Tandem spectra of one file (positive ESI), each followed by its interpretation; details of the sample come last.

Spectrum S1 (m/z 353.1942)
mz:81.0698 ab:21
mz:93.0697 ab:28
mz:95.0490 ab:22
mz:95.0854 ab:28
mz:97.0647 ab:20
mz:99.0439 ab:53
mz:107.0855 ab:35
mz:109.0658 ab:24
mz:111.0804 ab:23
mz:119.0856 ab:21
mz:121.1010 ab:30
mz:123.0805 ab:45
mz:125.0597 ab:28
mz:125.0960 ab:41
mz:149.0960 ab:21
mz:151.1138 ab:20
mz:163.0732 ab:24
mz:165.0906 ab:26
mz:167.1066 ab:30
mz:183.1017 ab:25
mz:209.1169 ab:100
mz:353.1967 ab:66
C19H29O6+; most likely C19H28O6 as [M+H]+. No structure assigned. RT 222 s.
Fragment ions: 81.0698 = C6H9+; 93.0697 = C7H9+; 95.0490 = C6H7O+; 95.0854 = C7H11+; 97.0647 = C6H9O+; 99.0439 = C5H7O2+; 107.0855 = C8H11+; 109.0658 = C7H9O+; 111.0804 = C7H11O+; 119.0856 = C9H11+; 121.1010 = C9H13+; 125.0597 = C7H9O2+; 149.0960 = C10H13O+; 165.0906 = C10H13O2+ (C9H16O4 lost); 167.1066 = C10H15O2+ (C9H14O4 lost); 183.1017 = C10H15O3+ (C9H14O3 lost); 209.1169 = C12H17O3+ (C7H12O3 lost); 353.1967 = C19H29O6+ precursor

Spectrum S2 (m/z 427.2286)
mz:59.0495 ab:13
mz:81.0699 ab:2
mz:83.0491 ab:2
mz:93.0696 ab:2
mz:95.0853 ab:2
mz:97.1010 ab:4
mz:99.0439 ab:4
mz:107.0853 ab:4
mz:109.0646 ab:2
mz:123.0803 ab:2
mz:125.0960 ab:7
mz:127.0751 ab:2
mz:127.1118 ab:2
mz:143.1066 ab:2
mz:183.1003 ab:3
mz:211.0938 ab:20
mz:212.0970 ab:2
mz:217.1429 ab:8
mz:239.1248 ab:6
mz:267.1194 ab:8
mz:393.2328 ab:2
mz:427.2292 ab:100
Tentative composition C20H36NaO8+. RT 223 s.
Fragment ions: 59.0495 = C3H7O+; 81.0699 = C6H9+; 83.0491 = C5H7O+; 93.0696 = C7H9+; 95.0853 = C7H11+; 97.1010 = C7H13+; 99.0439 = C5H7O2+; 107.0853 = C8H11+; 109.0646 = C7H9O+; 127.0751 = C7H11O2+; 127.1118 = C8H15O+; 143.1066 = C8H15O2+; 211.0938 = C9H16NaO4+; 217.1429 = C11H21O4+; 239.1248 = C11H20NaO4+ (C9H16O4 lost); 267.1194 = C12H20NaO5+ (C8H16O3 lost); 427.2292 = C20H36NaO8+ precursor

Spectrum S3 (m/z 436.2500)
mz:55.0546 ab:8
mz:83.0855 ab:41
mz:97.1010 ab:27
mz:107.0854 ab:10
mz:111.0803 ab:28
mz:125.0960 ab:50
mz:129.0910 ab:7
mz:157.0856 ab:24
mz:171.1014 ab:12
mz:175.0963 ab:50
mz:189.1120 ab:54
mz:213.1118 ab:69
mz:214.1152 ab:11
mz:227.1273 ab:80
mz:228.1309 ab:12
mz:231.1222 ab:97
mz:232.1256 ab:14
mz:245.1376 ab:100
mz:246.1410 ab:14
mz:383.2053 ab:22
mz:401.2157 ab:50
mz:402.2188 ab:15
Tentative composition C20H38NO9+. RT 219 s.
Fragment ions: 55.0546 = C4H7+; 83.0855 = C6H11+; 97.1010 = C7H13+; 107.0854 = C8H11+; 111.0803 = C7H11O+; 129.0910 = C7H13O2+; 157.0856 = C8H13O3+; 171.1014 = C9H15O3+; 175.0963 = C8H15O4+; 189.1120 = C9H17O4+; 213.1118 = C11H17O4+; 227.1273 = C12H19O4+; 231.1222 = C11H19O5+; 245.1376 = C12H21O5+ (C8H17NO4 lost); 383.2053 = C20H31O7+ (2 H2O + NH3 lost); 401.2157 = C20H33O8+ (H2O + NH3 lost)

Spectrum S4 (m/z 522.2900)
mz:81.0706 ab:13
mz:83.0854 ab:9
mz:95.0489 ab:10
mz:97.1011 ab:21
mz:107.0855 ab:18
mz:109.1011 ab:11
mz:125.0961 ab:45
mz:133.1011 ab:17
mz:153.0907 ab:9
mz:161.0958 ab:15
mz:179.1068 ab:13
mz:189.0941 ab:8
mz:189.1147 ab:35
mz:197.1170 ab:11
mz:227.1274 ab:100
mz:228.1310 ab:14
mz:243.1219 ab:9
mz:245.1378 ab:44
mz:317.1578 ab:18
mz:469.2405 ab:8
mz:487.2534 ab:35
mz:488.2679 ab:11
Tentative composition C24H44NO11+. RT 224 s.
Fragment ions: 81.0706 = C6H9+; 83.0854 = C6H11+; 95.0489 = C6H7O+; 97.1011 = C7H13+; 107.0855 = C8H11+; 109.1011 = C8H13+; 133.1011 = C10H13+; 153.0907 = C9H13O2+; 161.0958 = C11H13O+; 179.1068 = C11H15O2+; 189.1147 = C12H15NO+•; 197.1170 = C11H17O3+; 227.1274 = C12H19O4+; 243.1219 = C12H19O5+; 245.1378 = C12H21O5+; 317.1578 = C15H25O7+; 469.2405 = C24H37O9+ (2 H2O + NH3 lost); 487.2534 = C24H39O10+ (H2O + NH3 lost)

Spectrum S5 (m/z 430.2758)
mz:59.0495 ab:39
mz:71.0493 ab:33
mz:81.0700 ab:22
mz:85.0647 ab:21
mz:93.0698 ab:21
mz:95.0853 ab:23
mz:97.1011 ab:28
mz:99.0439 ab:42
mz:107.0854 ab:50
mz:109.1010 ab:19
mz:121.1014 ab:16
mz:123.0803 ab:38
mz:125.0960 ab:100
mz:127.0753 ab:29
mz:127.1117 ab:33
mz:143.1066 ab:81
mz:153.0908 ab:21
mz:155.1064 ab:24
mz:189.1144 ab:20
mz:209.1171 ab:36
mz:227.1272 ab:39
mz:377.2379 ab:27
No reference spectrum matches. No confident formula. Small ions: 121.1014 C9H13+, 109.1010 C8H13+, 107.0854 C8H11+, 97.1011 C7H13+, 95.0853 C7H11+, 93.0698 C7H9+, 81.0700 C6H9+, 59.0495 C3H7O+. RT 224 s.

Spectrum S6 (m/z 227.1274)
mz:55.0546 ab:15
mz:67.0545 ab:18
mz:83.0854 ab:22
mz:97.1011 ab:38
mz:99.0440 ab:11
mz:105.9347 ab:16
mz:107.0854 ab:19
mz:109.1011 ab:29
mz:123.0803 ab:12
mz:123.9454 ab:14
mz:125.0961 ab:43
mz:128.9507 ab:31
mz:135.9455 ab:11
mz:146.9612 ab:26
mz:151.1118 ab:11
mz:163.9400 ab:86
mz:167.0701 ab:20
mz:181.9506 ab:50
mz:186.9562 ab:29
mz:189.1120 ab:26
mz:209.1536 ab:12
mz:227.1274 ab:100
Tentative composition C12H19O4+. May be an in-source fragment. RT 221 s.
Fragment ions: 55.0546 = C4H7+ (C8H12O4 lost); 67.0545 = C5H7+ (C7H12O4 lost); 83.0854 = C6H11+ (C6H8O4 lost); 97.1011 = C7H13+ (C5H6O4 lost); 99.0440 = C5H7O2+ (C7H12O2 lost); 107.0854 = C8H11+ (C4H8O4 lost); 109.1011 = C8H13+ (C4H6O4 lost); 151.1118 = C10H15O+ (C2H4O3 lost); 167.0701 = C9H11O3+ (C3H8O lost); 189.1120 = C9H17O4+ (C3H2 lost); 227.1274 = C12H19O4+ precursor

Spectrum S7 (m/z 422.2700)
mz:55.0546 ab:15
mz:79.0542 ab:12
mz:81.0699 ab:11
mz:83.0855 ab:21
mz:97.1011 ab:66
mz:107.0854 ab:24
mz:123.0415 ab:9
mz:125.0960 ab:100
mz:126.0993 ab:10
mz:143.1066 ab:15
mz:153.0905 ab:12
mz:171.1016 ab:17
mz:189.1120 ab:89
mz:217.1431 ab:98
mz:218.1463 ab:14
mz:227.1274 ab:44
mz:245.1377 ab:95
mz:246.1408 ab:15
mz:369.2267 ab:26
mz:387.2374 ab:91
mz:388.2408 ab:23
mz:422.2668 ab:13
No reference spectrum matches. No confident formula. Small ions: 107.0854 C8H11+, 97.1011 C7H13+, 83.0855 C6H11+, 81.0699 C6H9+, 79.0542 C6H7+, 55.0546 C4H7+. RT 224 s.

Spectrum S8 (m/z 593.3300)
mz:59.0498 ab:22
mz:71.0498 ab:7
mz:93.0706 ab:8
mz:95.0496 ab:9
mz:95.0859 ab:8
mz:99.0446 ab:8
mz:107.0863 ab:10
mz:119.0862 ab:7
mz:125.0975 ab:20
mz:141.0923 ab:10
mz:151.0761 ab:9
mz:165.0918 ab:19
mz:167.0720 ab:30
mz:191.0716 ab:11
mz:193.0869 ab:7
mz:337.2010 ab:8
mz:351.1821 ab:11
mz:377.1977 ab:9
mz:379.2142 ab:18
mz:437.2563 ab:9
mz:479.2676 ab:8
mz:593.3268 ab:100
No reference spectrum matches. No confident formula. Small ions: 119.0862 C9H11+, 107.0863 C8H11+, 99.0446 C5H7O2+, 95.0859 C7H11+, 95.0496 C6H7O+, 93.0706 C7H9+, 71.0498 C4H7O+, 59.0498 C3H7O+. RT 220 s.

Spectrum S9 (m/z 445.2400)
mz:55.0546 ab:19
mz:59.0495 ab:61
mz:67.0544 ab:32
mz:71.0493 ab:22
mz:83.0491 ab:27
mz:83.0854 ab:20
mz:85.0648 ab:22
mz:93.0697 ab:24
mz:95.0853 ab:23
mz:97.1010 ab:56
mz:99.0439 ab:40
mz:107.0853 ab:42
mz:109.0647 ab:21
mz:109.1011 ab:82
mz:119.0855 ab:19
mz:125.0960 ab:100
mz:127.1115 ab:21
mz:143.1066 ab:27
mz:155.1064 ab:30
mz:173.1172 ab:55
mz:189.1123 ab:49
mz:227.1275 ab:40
Tentative composition C22H37O9+. This scan alone may not settle the call. RT 222 s.
Fragment ions: 55.0546 = C4H7+; 59.0495 = C3H7O+; 67.0544 = C5H7+; 71.0493 = C4H7O+; 83.0491 = C5H7O+; 83.0854 = C6H11+; 85.0648 = C5H9O+; 93.0697 = C7H9+; 95.0853 = C7H11+; 97.1010 = C7H13+; 99.0439 = C5H7O2+; 107.0853 = C8H11+; 109.0647 = C7H9O+; 109.1011 = C8H13+; 119.0855 = C9H11+; 127.1115 = C8H15O+; 143.1066 = C8H15O2+; 155.1064 = C9H15O2+; 173.1172 = C9H17O3+; 189.1123 = C9H17O4+; 227.1275 = C12H19O4+

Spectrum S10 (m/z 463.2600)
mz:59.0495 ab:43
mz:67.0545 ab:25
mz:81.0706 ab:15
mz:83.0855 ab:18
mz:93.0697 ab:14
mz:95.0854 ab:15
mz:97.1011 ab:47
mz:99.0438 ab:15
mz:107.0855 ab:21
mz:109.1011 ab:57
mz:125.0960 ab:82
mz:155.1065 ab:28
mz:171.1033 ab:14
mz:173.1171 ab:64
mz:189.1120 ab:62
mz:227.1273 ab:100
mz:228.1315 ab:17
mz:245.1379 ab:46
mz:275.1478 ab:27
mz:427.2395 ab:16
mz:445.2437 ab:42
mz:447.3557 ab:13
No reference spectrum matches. No confident formula. Losses from the precursor: 2 H2O to 427.2395. Small ions: 109.1011 C8H13+, 107.0855 C8H11+, 97.1011 C7H13+, 95.0854 C7H11+, 93.0697 C7H9+, 83.0855 C6H11+, 81.0706 C6H9+, 67.0545 C5H7+, 59.0495 C3H7O+. RT 221 s.

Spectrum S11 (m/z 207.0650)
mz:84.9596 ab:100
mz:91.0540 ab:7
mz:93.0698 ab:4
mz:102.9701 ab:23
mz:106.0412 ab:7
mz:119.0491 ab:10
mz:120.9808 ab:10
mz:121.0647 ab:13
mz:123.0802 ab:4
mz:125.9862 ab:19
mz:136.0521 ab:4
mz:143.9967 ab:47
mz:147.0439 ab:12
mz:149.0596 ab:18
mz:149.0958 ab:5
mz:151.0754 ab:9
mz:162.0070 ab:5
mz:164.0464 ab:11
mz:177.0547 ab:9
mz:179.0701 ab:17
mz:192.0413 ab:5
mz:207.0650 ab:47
Tentative composition C11H11O4+. Some main peaks are unassigned, so the spectrum may be mixed. RT 222 s.

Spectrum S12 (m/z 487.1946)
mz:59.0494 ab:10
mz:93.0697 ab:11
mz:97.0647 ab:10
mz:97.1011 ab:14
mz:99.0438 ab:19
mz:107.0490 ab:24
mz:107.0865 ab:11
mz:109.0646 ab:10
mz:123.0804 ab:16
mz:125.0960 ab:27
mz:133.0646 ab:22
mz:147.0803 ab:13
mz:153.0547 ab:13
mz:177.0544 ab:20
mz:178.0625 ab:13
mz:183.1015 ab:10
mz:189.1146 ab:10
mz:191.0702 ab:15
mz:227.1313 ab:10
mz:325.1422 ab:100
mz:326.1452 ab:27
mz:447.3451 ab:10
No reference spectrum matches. No confident formula. Losses from the precursor: C6H10O5 to 325.1422. Small ions: 107.0865 C8H11+, 97.1011 C7H13+, 93.0697 C7H9+, 59.0494 C3H7O+. RT 219 s.

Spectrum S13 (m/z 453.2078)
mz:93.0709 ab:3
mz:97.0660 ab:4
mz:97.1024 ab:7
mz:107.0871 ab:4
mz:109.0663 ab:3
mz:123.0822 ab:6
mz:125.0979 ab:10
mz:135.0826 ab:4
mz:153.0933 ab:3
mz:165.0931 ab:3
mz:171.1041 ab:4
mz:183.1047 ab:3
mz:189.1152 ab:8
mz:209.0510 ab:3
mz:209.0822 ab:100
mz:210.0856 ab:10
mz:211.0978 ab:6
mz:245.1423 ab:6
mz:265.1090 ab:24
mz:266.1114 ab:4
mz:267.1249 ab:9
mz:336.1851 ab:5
Tentative composition C21H34NaO9+. RT 219 s.
Fragment ions: 209.0822 = C11H13O4+; 211.0978 = C11H15O4+

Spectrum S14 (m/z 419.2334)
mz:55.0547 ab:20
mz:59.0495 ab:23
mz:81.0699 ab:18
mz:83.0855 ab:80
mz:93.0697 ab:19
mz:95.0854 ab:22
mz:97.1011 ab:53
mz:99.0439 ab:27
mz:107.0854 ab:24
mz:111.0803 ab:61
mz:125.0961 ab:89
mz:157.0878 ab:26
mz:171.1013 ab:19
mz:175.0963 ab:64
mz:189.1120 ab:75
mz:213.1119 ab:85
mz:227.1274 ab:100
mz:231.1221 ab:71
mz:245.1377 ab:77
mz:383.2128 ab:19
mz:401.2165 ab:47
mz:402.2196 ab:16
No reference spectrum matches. No confident formula. Losses from the precursor: 2 H2O to 383.2128. Small ions: 107.0854 C8H11+, 97.1011 C7H13+, 95.0854 C7H11+, 93.0697 C7H9+, 83.0855 C6H11+, 81.0699 C6H9+, 59.0495 C3H7O+, 55.0547 C4H7+. RT 220 s.

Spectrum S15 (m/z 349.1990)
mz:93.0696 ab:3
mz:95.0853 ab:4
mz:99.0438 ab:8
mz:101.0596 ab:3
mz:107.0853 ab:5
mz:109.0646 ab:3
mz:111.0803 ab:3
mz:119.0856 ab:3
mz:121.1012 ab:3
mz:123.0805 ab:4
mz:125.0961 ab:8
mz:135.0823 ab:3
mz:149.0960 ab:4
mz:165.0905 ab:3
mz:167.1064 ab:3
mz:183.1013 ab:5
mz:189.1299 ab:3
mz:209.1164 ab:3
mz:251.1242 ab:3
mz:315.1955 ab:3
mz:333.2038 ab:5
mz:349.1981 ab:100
Tentative composition C20H29O5+. This ion alone may not settle the call. RT 219 s.
Fragment ions: 93.0696 = C7H9+; 95.0853 = C7H11+; 99.0438 = C5H7O2+; 101.0596 = C5H9O2+; 107.0853 = C8H11+; 109.0646 = C7H9O+; 111.0803 = C7H11O+; 119.0856 = C9H11+; 121.1012 = C9H13+; 149.0960 = C10H13O+; 165.0905 = C10H13O2+ (C10H16O3 lost); 167.1064 = C10H15O2+ (C10H14O3 lost); 183.1013 = C10H15O3+ (C10H14O2 lost); 209.1164 = C12H17O3+ (C8H12O2 lost); 349.1981 = C20H29O5+ precursor

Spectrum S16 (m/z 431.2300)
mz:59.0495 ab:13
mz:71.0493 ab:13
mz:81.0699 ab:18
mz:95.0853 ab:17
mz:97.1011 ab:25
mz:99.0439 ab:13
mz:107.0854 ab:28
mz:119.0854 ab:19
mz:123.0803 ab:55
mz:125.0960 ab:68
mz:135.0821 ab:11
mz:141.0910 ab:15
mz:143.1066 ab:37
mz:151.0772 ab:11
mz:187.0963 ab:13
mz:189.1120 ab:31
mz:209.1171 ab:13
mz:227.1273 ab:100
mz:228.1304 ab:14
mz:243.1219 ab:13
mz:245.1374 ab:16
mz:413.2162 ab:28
Tentative composition C21H35O9+. RT 222 s.
Fragment ions: 59.0495 = C3H7O+; 71.0493 = C4H7O+; 81.0699 = C6H9+; 95.0853 = C7H11+; 97.1011 = C7H13+; 99.0439 = C5H7O2+; 107.0854 = C8H11+; 119.0854 = C9H11+; 141.0910 = C8H13O2+; 143.1066 = C8H15O2+; 187.0963 = C9H15O4+; 189.1120 = C9H17O4+; 209.1171 = C12H17O3+; 227.1273 = C12H19O4+; 243.1219 = C12H19O5+ (C9H16O4 lost); 245.1374 = C12H21O5+ (C9H14O4 lost); 413.2162 = C21H33O8+ (H2O lost)

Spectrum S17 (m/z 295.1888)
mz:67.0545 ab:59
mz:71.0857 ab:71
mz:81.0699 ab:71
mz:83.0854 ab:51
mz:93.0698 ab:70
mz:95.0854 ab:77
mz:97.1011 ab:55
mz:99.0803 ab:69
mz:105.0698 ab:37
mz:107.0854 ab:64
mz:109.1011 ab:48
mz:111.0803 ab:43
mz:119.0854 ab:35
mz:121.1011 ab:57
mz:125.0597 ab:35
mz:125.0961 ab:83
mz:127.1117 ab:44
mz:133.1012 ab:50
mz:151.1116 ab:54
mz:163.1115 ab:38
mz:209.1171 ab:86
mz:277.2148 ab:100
C17H27O4+; most likely C17H26O4 as [M+H]+. No structure assigned. RT 223 s.
Fragment ions: 67.0545 = C5H7+; 71.0857 = C5H11+; 81.0699 = C6H9+; 83.0854 = C6H11+; 93.0698 = C7H9+; 95.0854 = C7H11+; 97.1011 = C7H13+ (C10H14O4 lost); 99.0803 = C6H11O+ (C11H16O3 lost); 105.0698 = C8H9+ (C9H18O4 lost); 107.0854 = C8H11+ (C9H16O4 lost); 109.1011 = C8H13+ (C9H14O4 lost); 111.0803 = C7H11O+ (C10H16O3 lost); 119.0854 = C9H11+ (C8H16O4 lost); 121.1011 = C9H13+ (C8H14O4 lost); 125.0597 = C7H9O2+ (C10H18O2 lost); 127.1117 = C8H15O+ (C9H12O3 lost); 133.1012 = C10H13+ (C7H14O4 lost); 151.1116 = C10H15O+ (C7H12O3 lost); 163.1115 = C11H15O+ (C6H12O3 lost); 209.1171 = C12H17O3+ (C5H10O lost)

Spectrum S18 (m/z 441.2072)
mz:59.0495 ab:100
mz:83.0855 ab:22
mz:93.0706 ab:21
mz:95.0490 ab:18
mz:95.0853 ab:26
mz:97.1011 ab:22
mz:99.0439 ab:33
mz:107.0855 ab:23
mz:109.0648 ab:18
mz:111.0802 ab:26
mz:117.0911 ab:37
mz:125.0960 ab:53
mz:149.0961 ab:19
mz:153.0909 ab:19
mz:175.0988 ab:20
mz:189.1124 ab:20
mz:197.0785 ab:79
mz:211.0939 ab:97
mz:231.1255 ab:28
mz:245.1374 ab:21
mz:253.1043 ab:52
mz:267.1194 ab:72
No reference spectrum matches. No confident formula. Small ions: 107.0855 C8H11+, 97.1011 C7H13+, 95.0853 C7H11+, 93.0706 C7H9+, 83.0855 C6H11+, 59.0495 C3H7O+. RT 219 s.

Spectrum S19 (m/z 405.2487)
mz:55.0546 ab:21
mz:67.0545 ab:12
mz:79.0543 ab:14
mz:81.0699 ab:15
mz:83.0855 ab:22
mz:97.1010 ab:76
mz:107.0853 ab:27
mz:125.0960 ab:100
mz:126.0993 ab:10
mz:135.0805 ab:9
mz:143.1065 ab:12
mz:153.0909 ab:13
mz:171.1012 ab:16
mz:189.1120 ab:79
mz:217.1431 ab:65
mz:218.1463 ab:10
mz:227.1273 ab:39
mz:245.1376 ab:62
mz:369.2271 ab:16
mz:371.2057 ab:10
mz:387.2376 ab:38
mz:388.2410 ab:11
Tentative composition C20H37O8+. RT 223 s.
Fragment ions: 55.0546 = C4H7+; 67.0545 = C5H7+; 79.0543 = C6H7+; 81.0699 = C6H9+; 83.0855 = C6H11+; 97.1010 = C7H13+; 107.0853 = C8H11+; 135.0805 = C9H11O+; 143.1065 = C8H15O2+; 153.0909 = C9H13O2+; 171.1012 = C9H15O3+; 189.1120 = C9H17O4+; 217.1431 = C11H21O4+ (C9H16O4 lost); 227.1273 = C12H19O4+ (C8H18O4 lost); 245.1376 = C12H21O5+ (C8H16O3 lost); 369.2271 = C20H33O6+ (2 H2O lost); 371.2057 = C19H31O7+ (CH6O lost); 387.2376 = C20H35O7+ (H2O lost)

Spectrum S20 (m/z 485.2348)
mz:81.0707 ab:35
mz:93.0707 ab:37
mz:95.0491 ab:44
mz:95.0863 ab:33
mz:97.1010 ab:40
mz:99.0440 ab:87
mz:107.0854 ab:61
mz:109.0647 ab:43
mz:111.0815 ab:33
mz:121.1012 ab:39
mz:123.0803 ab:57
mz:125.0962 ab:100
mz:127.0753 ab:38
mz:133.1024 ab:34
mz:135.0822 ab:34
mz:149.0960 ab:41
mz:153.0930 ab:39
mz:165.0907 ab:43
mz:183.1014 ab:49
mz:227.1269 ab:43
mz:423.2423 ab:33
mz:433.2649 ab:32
Tentative composition C22H38NaO10+. RT 223 s.
Fragment ions: 81.0707 = C6H9+; 93.0707 = C7H9+; 95.0491 = C6H7O+; 95.0863 = C7H11+; 97.1010 = C7H13+; 99.0440 = C5H7O2+; 107.0854 = C8H11+; 109.0647 = C7H9O+; 111.0815 = C7H11O+; 121.1012 = C9H13+; 127.0753 = C7H11O2+; 149.0960 = C10H13O+; 165.0907 = C10H13O2+; 183.1014 = C10H15O3+; 227.1269 = C12H19O4+

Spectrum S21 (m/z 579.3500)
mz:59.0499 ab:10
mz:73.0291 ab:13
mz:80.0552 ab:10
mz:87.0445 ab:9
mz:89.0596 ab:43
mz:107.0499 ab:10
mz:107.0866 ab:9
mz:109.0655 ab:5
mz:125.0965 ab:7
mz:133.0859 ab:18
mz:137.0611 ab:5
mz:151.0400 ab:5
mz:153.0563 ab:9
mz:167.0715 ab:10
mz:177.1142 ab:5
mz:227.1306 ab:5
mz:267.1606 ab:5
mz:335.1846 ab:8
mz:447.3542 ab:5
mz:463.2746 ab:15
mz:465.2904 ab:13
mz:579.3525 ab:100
Tentative composition C30H52NaO9+. This ion alone may not settle the call. RT 222 s.
Fragment ions: 59.0499 = C3H7O+; 73.0291 = C3H5O2+; 87.0445 = C4H7O2+; 89.0596 = C4H9O2+; 107.0499 = C7H7O+; 109.0655 = C7H9O+; 133.0859 = C6H13O3+; 151.0400 = C8H7O3+; 267.1606 = C15H23O4+; 579.3525 = C30H52NaO9+ precursor

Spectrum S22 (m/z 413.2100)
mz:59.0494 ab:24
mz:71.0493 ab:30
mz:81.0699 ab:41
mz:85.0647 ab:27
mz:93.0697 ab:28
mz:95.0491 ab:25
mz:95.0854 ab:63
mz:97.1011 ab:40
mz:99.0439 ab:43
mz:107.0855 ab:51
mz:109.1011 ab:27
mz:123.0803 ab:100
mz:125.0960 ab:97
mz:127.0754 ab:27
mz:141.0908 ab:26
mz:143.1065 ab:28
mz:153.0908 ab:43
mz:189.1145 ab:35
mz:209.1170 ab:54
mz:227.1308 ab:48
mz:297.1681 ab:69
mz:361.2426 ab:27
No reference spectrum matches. Candidate ion formulas, none certain: C20H33N2O5S+ (score 0.19, explains 96%). Small ions: 109.1011 C8H13+, 107.0855 C8H11+, 97.1011 C7H13+, 95.0854 C7H11+, 93.0697 C7H9+, 81.0699 C6H9+, 59.0494 C3H7O+. RT 220 s.

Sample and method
Source: Homo sapiens
Instrument: Q Exactive
Preparation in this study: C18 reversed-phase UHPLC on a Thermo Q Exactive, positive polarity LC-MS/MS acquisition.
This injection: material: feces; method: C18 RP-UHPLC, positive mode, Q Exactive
Project: ONR HumanStudy
